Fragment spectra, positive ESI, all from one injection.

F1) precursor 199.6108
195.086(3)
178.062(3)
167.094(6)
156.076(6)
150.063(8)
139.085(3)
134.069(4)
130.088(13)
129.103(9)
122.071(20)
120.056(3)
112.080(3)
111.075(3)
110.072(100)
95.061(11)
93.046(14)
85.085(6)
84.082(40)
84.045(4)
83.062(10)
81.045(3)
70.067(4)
No confident match or formula. Observed at 13 s.

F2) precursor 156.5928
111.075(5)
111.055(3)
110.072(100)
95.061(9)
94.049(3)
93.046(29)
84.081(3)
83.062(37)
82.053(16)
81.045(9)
Not annotated. Observed at 13 s.

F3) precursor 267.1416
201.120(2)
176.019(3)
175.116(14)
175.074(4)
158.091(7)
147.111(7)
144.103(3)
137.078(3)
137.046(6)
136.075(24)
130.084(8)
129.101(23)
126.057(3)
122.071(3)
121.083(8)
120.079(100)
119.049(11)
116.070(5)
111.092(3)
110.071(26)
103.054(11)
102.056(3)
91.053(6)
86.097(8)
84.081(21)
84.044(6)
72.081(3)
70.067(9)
Fragments with one fitting formula: 158.091 C6H12N3O2+, 110.071 C5H8N3+, 103.054 C8H7+, 86.097 C5H12N+, 84.081 C5H10N+, 84.044 C4H6NO+. Possible markers: 110.071 (histidine immonium), 84.081 (lysine or pipecolate immonium). Observed at 29 s.

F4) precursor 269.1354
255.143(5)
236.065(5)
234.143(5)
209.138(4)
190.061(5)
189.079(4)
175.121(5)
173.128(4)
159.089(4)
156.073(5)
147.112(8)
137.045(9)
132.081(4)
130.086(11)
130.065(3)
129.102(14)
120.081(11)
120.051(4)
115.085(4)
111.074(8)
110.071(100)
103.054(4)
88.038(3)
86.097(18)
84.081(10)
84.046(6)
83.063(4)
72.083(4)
Formula candidates: C10H17N6O3+ (65% of fragment height). Fragments with one fitting formula: 110.071 C5H8N3+, 84.081 C5H10N+. Possible markers: 110.071 (histidine immonium). Observed at 39 s.

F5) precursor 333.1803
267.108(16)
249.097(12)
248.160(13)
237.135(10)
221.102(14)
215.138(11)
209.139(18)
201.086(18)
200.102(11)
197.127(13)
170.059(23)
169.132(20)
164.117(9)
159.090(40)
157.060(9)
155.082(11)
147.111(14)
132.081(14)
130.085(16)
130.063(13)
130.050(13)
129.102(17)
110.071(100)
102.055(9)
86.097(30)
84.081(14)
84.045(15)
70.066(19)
Fragments with one fitting formula: 164.117 C9H14N3+, 157.060 C6H9N2O3+, 132.081 C9H10N+, 130.050 C5H8NO3+, 110.071 C5H8N3+, 102.055 C4H8NO2+, 86.097 C5H12N+, 84.081 C5H10N+, 84.045 C4H6NO+. Possible markers: 110.071 (histidine immonium), 86.097 (leucine or isoleucine immonium), 84.045 (glutamate or glutamine fragment). Observed at 42 s.

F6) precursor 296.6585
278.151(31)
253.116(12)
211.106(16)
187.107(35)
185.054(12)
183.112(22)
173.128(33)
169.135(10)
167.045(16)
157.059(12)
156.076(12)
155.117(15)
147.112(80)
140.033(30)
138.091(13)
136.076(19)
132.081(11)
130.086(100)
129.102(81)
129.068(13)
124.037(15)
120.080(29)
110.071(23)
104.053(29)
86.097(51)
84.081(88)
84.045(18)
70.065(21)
Fragments with one fitting formula: 84.081 C5H10N+, 84.045 C4H6NO+, 70.065 C4H8N+. Possible markers: 84.081 (lysine or pipecolate immonium), 84.045 (glutamate or glutamine fragment), 70.065 (proline immonium). Observed at 43 s.

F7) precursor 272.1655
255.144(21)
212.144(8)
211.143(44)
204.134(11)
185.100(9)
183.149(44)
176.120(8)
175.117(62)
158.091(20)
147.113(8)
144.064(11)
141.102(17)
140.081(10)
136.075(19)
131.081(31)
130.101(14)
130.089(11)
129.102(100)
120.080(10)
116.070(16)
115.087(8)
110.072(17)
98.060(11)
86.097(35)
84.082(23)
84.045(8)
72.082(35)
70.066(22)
Fragments with one fitting formula: 116.070 C5H10NO2+, 98.060 C5H8NO+, 84.045 C4H6NO+. Observed at 51 s.

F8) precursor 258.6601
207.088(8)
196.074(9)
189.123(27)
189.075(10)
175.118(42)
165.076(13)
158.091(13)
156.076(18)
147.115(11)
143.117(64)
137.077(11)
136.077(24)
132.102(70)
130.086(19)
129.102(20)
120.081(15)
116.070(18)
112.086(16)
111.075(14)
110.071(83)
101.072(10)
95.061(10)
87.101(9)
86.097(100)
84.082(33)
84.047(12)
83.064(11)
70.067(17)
Not annotated. Observed at 52 s.

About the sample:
Organism or sample type: Mus musculus
MS platform: impact
Method: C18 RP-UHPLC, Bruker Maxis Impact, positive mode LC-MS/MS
